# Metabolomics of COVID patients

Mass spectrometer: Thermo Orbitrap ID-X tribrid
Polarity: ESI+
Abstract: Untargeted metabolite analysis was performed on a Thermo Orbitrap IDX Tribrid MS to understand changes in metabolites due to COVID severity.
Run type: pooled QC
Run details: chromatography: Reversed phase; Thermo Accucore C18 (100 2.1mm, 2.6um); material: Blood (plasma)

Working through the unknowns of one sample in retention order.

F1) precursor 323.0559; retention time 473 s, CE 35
156.011 100 C6H6NO2S+ (loss of C5H5N5O2)
124.022 55 C6H6NS+ (loss of C5H5N5O4)
153.048 42 C7H9N2S+ (loss of C4H2N4O4)
139.032 40 C6H7N2S+ (loss of C5H4N4O4)
97.011 39 C5H5S+
112.021 37 C5H6NS+
96.056 33 C4H6N3+
100.051 32 C3H6N3O+
120.068 30 C7H8N2+•
151.032 29 C7H7N2S+ (loss of C4H4N4O4)
166.043 27 C7H8N3S+ (loss of C4H3N3O4)
85.011 24 C4H5S+
107.060 23 C6H7N2+
80.050 22 C5H6N+
Interpretation: Tentatively O=C(Cn1cnnn1)NC1C(=O)N2C3=C(COC3=O)CSC12 or a related isomer (C11H10N6O4S, [M+H]+).
Chance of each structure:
O=C(Cn1cnnn1)NC1C(=O)N2C3=C(COC3=O)CSC12 as [M+H]+ (40%)
O=C(Cn1cnnn1)NC1C(=O)N2C(C(=O)O)=C(CO)CSC12 as [M+H-H2O]+ (3%)
not listed (57%)

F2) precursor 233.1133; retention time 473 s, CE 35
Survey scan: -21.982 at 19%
132.065 100 C5H10NO3+ (loss of C4H7NO2)
160.060 76 C6H10NO4+ (loss of C3H7NO)
98.084 53
143.081 47 C6H11N2O2+ (loss of C3H6O3)
86.060 42 C4H8NO+ (loss of C5H9NO4)
201.087 37 C8H13N2O4+ (loss of CH4O)
56.050 34 C3H6N+ (loss of C6H11NO5)
114.055 27 C5H8NO2+ (loss of C4H9NO3)
74.060 26 C3H8NO+ (loss of C6H9NO4)
102.055 26 C4H8NO2+ (loss of C5H9NO3)
130.050 24 C5H8NO3+ (loss of C4H9NO2)
58.065 24 C3H8N+ (loss of C6H9NO5)
88.039 22 C3H6NO2+ (loss of C6H11NO3)
70.065 21 C4H8N+ (loss of C5H9NO5)
Interpretation: Tentative composition C9H17N2O5+.

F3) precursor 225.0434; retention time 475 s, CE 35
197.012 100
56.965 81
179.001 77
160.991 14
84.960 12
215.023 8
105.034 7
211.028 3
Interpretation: Likely metal adduct ion. The spectrum may be mixed.

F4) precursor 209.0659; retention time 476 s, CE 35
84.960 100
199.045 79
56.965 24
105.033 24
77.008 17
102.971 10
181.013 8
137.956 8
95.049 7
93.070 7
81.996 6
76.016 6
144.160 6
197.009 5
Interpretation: Not annotated.

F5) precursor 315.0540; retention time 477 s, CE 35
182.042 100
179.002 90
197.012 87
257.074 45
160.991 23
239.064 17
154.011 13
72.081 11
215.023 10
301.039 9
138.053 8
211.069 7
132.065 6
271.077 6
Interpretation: Small ions: 72.081 C4H10N+. The spectrum may be mixed.

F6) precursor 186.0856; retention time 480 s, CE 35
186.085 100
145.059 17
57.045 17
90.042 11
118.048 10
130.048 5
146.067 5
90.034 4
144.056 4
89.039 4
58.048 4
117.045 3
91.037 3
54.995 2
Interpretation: Composition C10H9N4+; not identified further. What was isolated is the M+1 isotope of that ion.

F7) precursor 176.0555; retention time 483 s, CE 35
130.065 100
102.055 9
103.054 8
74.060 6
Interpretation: Composition C6H10NO5+; not identified further. This scan alone may not settle the call. Much of the strong signal is not assigned to this ion. The spectrum may be mixed.

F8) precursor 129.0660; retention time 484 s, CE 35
129.066 100 C5H9N2O2+ (precursor)
115.015 40
84.068 31
83.060 17 C4H7N2+ (loss of CH2O2)
113.019 14
56.050 12 C3H6N+ (loss of C2H3NO2)
72.045 12 C3H6NO+ (loss of C2H3NO)
55.054 9 C4H7+ (loss of CH2N2O2)
84.045 9 C4H6NO+ (loss of CH3NO)
69.070 6
127.035 6
73.076 5 C3H9N2+ (loss of C2O2)
95.008 5
59.049 4 C3H7O+ (loss of C2H2N2O)
Interpretation: Composition C5H9N2O2+; not identified further. The spectrum may be mixed.

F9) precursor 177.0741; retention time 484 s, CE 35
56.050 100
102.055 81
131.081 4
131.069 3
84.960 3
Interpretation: Likely formula C10H9NO2 ([M+H]+, ion C10H10NO2+). What was isolated is the M+1 isotope of that ion. The spectrum may be mixed.

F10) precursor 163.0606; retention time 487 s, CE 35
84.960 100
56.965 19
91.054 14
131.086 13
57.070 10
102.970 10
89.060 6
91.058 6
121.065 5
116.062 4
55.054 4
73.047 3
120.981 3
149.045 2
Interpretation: Tentative composition C6H11O5+. Another ion of the same compound would help confirm this. Much of the strong signal is not assigned to this ion. The spectrum may be mixed.

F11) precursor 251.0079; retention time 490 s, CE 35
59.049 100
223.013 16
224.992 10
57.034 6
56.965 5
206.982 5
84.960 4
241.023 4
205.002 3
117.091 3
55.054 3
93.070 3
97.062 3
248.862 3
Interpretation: Losses from the precursor: CO to 223.013. Small ions: 59.049 C3H7O+, 57.034 C3H5O+.

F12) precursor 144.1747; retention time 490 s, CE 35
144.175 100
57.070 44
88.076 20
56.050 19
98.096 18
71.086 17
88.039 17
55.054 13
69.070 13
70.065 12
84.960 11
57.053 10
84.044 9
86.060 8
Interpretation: Composition C9H22N+; not identified further.

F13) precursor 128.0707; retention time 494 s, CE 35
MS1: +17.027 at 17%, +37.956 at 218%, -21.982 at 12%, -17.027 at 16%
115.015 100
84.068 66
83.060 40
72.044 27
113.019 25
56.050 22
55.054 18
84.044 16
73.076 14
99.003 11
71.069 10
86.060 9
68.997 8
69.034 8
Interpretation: Tentative composition C6H10NO2+. Much of the strong signal is not assigned to this ion.

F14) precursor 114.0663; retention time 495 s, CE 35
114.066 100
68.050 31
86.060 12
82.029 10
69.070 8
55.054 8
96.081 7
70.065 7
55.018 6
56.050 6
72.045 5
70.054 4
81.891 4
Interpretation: Likely formula C4H7N3O ([M+H]+, ion C4H8N3O+). The spectrum may be mixed.

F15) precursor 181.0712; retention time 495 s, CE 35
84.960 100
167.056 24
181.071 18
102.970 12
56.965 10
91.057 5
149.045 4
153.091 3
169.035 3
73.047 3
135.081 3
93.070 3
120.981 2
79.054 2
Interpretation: Composition C7H9N4O2+; not identified further. Much of the strong signal is not assigned to this ion. The spectrum may be mixed.

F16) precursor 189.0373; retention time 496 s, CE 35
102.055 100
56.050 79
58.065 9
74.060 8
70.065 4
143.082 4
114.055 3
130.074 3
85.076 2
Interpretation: No annotation. The spectrum may be mixed.

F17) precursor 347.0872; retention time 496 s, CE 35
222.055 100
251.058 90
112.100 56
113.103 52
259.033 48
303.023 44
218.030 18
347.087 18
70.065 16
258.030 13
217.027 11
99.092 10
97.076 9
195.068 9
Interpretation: Likely formula C16H14N2O7 ([M+H]+, ion C16H15N2O7+). The spectrum may be mixed.

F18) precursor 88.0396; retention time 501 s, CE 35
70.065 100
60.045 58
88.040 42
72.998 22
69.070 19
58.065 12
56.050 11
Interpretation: Likely formula C3H5NO2 ([M+H]+, ion C3H6NO2+). The spectrum may be mixed.

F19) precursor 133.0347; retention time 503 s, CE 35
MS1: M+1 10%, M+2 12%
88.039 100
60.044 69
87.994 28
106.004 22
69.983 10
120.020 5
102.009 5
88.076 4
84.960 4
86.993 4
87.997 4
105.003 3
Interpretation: Unknown.

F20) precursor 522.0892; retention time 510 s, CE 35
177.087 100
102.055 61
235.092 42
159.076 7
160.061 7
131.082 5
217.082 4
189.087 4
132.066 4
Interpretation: Small ions: 160.061 C6H10NO4+, 159.076 C6H11N2O3+, 102.055 C4H8NO2+. Formula candidates: C14H26N3O14P2+ (score 0.29, explains 100%).

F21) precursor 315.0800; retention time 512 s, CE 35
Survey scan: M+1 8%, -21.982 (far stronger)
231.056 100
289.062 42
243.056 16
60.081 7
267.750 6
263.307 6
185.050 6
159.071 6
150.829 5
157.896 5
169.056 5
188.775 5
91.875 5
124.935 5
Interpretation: Composition C10H16N2NaO8+; not identified further. This scan alone may not settle the call. Much of the strong signal is not assigned to this ion.

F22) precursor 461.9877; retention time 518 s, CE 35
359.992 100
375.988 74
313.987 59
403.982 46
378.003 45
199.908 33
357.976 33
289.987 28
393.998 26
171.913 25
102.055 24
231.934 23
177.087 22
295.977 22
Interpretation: Likely inorganic or metal-containing ion.

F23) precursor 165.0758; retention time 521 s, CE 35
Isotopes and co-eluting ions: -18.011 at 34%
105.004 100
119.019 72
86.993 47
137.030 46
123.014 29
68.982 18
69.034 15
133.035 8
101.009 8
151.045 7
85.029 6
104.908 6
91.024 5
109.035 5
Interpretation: Likely formula C6H12O5 ([M+H]+, ion C6H13O5+). Much of the strong signal is not assigned to this ion.

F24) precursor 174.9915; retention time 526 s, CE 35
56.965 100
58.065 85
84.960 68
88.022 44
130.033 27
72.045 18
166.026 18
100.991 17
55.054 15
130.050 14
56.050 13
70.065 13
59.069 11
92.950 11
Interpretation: Reads as calcium adduct ion (CaC4H7O5+). The spectrum may be mixed.

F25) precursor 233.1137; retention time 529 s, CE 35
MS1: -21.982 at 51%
132.066 100 C5H10NO3+ (loss of C4H7NO2)
160.061 79 C6H10NO4+ (loss of C3H7NO)
98.084 62
86.060 58 C4H8NO+ (loss of C5H9NO4)
143.082 54 C6H11N2O2+ (loss of C3H6O3)
56.050 52 C3H6N+ (loss of C6H11NO5)
130.050 39 C5H8NO3+ (loss of C4H9NO2)
201.087 34 C8H13N2O4+ (loss of CH4O)
58.065 32 C3H8N+ (loss of C6H9NO5)
74.060 32 C3H8NO+ (loss of C6H9NO4)
136.932 30
154.942 30
114.056 25 C5H8NO2+ (loss of C4H9NO3)
102.055 23 C4H8NO2+ (loss of C5H9NO3)
Interpretation: Tentative composition C9H17N2O5+.

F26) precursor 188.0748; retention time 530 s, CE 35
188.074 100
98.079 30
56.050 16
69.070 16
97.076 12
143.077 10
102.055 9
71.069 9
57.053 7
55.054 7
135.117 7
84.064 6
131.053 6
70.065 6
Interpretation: Composition C7H11N2O4+; not identified further. What was isolated is the M+1 isotope of that ion.

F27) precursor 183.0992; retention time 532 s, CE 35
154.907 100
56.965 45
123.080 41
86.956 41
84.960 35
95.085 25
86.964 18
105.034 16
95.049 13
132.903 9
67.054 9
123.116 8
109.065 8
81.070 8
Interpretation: Small ions: 109.065 C7H9O+. The spectrum may be mixed.

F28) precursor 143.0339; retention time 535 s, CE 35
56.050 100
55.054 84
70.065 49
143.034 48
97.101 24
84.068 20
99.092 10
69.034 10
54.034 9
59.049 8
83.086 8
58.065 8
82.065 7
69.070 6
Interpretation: Small ions: 69.034 C4H5O+, 55.054 C4H7+. The spectrum may be mixed.

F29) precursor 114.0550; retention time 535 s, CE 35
114.055 100 C5H8NO2+ (precursor)
68.050 65 C4H6N+ (loss of CH2O2)
86.060 22 C4H8NO+ (loss of CO)
82.029 17 C4H4NO+ (loss of CH4O)
70.065 17 C4H8N+ (loss of CO2)
79.054 15
72.044 12 C3H6NO+ (loss of C2H2O)
55.018 12 C3H3O+ (loss of C2H5NO)
55.054 12 C4H7+ (loss of CHNO2)
69.070 9
102.899 9
96.081 7
Interpretation: Likely formula C5H7NO2 ([M+H]+, ion C5H8NO2+). The spectrum may be mixed.
